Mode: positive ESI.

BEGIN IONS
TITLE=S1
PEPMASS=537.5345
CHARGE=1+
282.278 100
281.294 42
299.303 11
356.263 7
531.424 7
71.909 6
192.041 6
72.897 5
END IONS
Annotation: [M+H]+ of C34H68N2O2; probably N-[2-(hexadecanoylamino)ethyl]hexadecanamide, CCCCCCCCCCCCCCCC(=O)NCCNC(=O)CCCCCCCCCCCCCCC or a near isomer. Class: Fatty Acyls. (p = 0.71). Elutes at 695 s.
Fragment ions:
282.278 C18H36NO+
281.294 C18H37N2+
Candidates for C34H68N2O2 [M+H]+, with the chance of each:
71% N-[2-(hexadecanoylamino)ethyl]hexadecanamide, CCCCCCCCCCCCCCCC(=O)NCCNC(=O)CCCCCCCCCCCCCCC
4% 2-hexyl-N-[2-(2-hexyldecanoylamino)ethyl]decanamide, CCCCCCCCC(CCCCCC)C(=O)NCCNC(=O)C(CCCCCC)CCCCCCCC
25% none of these

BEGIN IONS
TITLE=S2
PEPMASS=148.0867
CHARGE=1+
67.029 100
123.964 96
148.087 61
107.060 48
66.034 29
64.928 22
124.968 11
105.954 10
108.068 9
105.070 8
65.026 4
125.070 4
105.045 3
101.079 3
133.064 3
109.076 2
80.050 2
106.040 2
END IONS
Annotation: Tentative composition C8H10N3+. (p = 0.60). Elutes at 698 s.
Fragment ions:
148.087 C8H10N3+ (precursor)
107.060 C6H7N2+ loss of C2H3N
67.029 C3H3N2+ loss of C5H7N
66.034 C4H4N+ loss of C4H6N2

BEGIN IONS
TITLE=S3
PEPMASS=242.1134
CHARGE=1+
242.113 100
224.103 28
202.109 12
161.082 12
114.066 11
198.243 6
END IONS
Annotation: Ion C10H16N3O4+, likely [M+H]+ of C10H15N3O4; structure open. (p = 0.71). Elutes at 698 s.
Fragment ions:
242.113 C10H16N3O4+ (precursor)
224.103 C10H14N3O3+ loss of H2O
161.082 C7H13O4+ loss of C3H3N3
114.066 C4H8N3O+

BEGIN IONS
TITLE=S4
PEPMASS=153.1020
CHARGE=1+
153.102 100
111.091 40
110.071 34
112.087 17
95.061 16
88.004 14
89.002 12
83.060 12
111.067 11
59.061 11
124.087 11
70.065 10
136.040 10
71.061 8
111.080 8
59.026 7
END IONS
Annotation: Tentative composition C8H13N2O+. This scan alone may not settle the call. Elutes at 701 s.

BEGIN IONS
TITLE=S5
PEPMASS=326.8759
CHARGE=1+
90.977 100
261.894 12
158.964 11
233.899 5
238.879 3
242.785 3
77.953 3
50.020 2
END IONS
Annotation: Likely salt cluster ion: C2H6O6Cl2Na4K+. (p = 0.97). Elutes at 703 s.

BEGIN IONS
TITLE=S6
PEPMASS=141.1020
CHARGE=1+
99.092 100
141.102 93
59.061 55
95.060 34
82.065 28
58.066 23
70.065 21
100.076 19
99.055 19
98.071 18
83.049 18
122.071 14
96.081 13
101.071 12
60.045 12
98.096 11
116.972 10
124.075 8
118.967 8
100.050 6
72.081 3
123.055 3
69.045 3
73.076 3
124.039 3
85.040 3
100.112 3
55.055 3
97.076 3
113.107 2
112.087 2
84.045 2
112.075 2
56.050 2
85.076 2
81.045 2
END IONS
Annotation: Ion C7H13N2O+, likely [M+H]+ of C7H12N2O; structure open. (p = 0.77). Elutes at 703 s.
Fragment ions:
141.102 C7H13N2O+ (precursor)
124.075 C7H10NO+ loss of NH3
101.071 C4H9N2O+ loss of C3H4
100.076 C5H10NO+ loss of C2H3N
99.092 C5H11N2+ loss of C2H2O
99.055 C4H7N2O+ loss of C3H6
98.096 C6H12N+ loss of HNCO
96.081 C6H10N+ loss of CH3NO
95.060 C5H7N2+ loss of C2H6O
83.049 C5H7O+ loss of C2H6N2
82.065 C5H8N+ loss of C2H5NO
70.065 C4H8N+ loss of C3H5NO
60.045 C2H6NO+ loss of C5H7N
59.061 C2H7N2+ loss of C5H6O
58.066 C3H8N+ loss of C4H5NO

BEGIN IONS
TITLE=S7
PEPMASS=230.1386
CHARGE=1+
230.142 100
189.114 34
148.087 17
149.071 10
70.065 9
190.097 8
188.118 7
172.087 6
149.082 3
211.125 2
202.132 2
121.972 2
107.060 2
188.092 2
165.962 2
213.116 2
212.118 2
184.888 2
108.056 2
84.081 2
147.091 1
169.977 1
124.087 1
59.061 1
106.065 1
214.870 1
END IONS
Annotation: Formula candidates: C12H16N5+ 0.26. By mass alone: 148.087 C8H10N3+, 107.060 C6H7N2+, 70.065 C4H8N+. Elutes at 705 s.

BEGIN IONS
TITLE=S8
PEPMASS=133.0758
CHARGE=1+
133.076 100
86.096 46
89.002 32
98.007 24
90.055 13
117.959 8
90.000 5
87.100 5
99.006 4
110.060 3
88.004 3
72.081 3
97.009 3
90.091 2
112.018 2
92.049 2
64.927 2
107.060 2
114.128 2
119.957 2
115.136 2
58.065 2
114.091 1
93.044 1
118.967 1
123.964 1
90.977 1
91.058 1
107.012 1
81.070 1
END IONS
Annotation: Tentative composition C8H9N2+. This ion alone may not settle the call. Elutes at 706 s.

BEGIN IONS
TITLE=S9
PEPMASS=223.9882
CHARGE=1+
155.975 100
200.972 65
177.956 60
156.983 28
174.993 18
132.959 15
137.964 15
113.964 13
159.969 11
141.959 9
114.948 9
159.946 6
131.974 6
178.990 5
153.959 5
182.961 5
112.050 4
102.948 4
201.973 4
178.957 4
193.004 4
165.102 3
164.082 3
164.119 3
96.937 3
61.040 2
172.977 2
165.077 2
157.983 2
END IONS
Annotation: Likely inorganic or metal-containing ion. (p = 0.80). Elutes at 706 s.

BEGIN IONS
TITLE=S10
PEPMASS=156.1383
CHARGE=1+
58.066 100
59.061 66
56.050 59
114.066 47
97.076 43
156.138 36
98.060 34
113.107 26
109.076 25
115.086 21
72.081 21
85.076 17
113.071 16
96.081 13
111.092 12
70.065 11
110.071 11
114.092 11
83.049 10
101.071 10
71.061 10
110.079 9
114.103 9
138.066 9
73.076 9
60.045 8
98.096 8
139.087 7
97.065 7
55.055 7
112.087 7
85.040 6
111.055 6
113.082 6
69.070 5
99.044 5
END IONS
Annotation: Ion C9H18NO+, likely [M+H]+ of C9H17NO; structure open. Elutes at 706 s.

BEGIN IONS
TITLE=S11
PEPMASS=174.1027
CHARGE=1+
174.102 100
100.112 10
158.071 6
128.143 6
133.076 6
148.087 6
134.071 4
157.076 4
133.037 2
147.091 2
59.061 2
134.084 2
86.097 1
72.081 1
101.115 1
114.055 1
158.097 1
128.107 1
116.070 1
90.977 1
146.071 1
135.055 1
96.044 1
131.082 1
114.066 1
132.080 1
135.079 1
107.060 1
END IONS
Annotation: Tentative composition C10H12N3+. (p = 0.88). Elutes at 706 s.
Fragment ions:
174.102 C10H12N3+ (precursor)
158.071 C9H8N3+ loss of CH4
157.076 C10H9N2+ loss of NH3
148.087 C8H10N3+ loss of C2H2
147.091 C9H11N2+ loss of HCN
146.071 C8H8N3+ loss of C2H4
134.084 C8H10N2+•
134.071 C7H8N3+ loss of C3H4
133.076 C8H9N2+ loss of C2H3N
132.080 C9H10N+ loss of CH2N2
107.060 C6H7N2+ loss of C4H5N
59.061 C2H7N2+

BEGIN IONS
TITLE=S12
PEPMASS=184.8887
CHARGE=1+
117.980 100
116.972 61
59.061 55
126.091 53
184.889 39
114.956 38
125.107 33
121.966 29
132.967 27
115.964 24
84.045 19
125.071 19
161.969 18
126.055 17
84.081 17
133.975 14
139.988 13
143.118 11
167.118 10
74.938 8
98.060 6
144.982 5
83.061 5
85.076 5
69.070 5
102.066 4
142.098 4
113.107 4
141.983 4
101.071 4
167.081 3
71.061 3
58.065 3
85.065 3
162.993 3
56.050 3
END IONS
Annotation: No confident match or formula. Elutes at 707 s.

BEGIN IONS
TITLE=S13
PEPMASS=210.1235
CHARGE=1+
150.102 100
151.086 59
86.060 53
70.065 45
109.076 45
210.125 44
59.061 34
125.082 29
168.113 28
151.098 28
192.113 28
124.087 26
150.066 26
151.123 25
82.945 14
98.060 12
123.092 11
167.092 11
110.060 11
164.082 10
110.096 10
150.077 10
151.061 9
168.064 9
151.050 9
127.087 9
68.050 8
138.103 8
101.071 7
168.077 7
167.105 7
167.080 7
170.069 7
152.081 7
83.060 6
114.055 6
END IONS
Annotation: Ion C10H16N3O2+, likely [M+H]+ of C10H15N3O2; structure open. (p = 0.75). Elutes at 707 s.
Fragment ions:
210.125 C10H16N3O2+ (precursor)
192.113 C10H14N3O+ loss of H2O
168.113 C8H14N3O+ loss of C2H2O
168.077 C7H10N3O2+ loss of C3H6
164.082 C8H10N3O+ loss of C2H6O
152.081 C7H10N3O+ loss of C3H6O
151.123 C9H15N2+ loss of CHNO2
151.086 C8H11N2O+ loss of C2H5NO
151.050 C7H7N2O2+ loss of C3H9N
150.102 C8H12N3+ loss of C2H4O2
150.066 C7H8N3O+ loss of C3H8O
138.103 C7H12N3+ loss of C3H4O2
124.087 C6H10N3+ loss of C4H6O2
123.092 C7H11N2+ loss of C3H5NO2
114.055 C5H8NO2+ loss of C5H8N2
110.096 C7H12N+
110.060 C6H8NO+
109.076 C6H9N2+
101.071 C4H9N2O+
98.060 C5H8NO+
86.060 C4H8NO+
83.060 C4H7N2+
70.065 C4H8N+
68.050 C4H6N+
59.061 C2H7N2+

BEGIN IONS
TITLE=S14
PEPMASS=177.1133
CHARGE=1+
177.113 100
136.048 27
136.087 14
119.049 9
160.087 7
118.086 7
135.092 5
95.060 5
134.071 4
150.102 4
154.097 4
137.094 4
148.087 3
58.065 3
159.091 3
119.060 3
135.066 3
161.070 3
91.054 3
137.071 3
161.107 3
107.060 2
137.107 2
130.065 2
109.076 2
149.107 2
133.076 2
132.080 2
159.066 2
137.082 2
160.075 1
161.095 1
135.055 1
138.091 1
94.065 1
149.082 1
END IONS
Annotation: Tentative composition C9H13N4+. (p = 0.78). Elutes at 708 s.
Fragment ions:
177.113 C9H13N4+ (precursor)
160.087 C9H10N3+ loss of NH3
150.102 C8H12N3+ loss of HCN
148.087 C8H10N3+ loss of CH3N
137.107 C8H13N2+ loss of CN2
137.094 C7H11N3+•
137.082 C6H9N4+ loss of C3H4
136.087 C7H10N3+ loss of C2H3N
135.092 C8H11N2+ loss of CH2N2
135.066 C6H7N4+ loss of C3H6
134.071 C7H8N3+ loss of C2H5N
133.076 C8H9N2+ loss of CH4N2
119.060 C7H7N2+ loss of C2H6N2
109.076 C6H9N2+ loss of C3H4N2
107.060 C6H7N2+ loss of C3H6N2
95.060 C5H7N2+ loss of C4H6N2
91.054 C7H7+ loss of C2H6N4
58.065 C3H8N+

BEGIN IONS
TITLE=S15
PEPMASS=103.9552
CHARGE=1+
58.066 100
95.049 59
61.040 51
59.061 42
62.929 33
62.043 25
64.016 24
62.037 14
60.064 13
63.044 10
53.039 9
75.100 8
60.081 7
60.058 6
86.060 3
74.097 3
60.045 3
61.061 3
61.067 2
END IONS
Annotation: No confident match or formula. Elutes at 708 s.

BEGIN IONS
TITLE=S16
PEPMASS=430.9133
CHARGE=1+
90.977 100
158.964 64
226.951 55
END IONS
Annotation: Likely salt cluster ion: C6H6O12Na7+. (p = 0.84). Elutes at 708 s.

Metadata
Source: Homo sapiens
MS platform: Q Exactive
Sample: material: urine; method: C18 RP-UHPLC, positive mode, Q Exactive
Dataset: IIN - Seed Urine Data
Keywords: Urine, Diabetes, Human
Repository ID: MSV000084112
